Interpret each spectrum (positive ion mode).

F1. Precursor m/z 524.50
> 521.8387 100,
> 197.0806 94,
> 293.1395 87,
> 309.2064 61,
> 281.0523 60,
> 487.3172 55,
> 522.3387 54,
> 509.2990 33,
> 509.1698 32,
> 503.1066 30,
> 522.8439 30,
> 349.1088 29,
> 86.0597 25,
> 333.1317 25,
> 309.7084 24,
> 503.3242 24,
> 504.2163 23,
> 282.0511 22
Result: Reads as siloxane background ion. A better scan would help confirm this. tR 9.2 min.

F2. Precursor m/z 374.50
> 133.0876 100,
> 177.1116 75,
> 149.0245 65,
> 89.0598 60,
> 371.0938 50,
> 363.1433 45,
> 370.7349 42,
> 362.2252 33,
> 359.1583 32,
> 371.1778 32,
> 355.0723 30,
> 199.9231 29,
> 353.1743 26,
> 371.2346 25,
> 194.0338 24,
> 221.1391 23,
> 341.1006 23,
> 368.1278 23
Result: Reads as siloxane background ion. A better scan would help confirm this. tR 9.2 min.

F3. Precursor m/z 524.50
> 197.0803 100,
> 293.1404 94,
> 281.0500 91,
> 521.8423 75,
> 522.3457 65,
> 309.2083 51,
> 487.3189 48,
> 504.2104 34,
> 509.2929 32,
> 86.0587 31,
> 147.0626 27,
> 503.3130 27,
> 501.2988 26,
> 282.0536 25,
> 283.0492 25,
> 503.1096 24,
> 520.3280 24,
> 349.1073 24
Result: Reads as siloxane background ion. A better scan would help confirm this. tR 9.2 min.

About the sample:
Organism: Homo sapiens
Acquired on: TripleTOF 5600+
Study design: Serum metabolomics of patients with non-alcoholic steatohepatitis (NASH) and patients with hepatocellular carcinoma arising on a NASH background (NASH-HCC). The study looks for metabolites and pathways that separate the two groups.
Clinical group: NASH without carcinoma
Method: SWATH positive mode
Material: serum
Study: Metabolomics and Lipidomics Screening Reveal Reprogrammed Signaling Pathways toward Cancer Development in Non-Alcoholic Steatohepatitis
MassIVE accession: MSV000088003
